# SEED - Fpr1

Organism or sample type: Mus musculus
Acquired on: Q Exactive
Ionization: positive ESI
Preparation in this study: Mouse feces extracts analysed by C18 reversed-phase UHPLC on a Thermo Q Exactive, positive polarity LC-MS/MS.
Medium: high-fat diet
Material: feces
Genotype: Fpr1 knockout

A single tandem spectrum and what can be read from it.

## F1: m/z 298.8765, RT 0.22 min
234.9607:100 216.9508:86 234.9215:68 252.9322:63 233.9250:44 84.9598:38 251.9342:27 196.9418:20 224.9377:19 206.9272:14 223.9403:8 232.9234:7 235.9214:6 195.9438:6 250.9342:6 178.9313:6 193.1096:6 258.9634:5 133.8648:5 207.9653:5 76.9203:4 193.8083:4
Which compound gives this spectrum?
Reads as inorganic or metal-containing ion. Estimated probability 0.65.
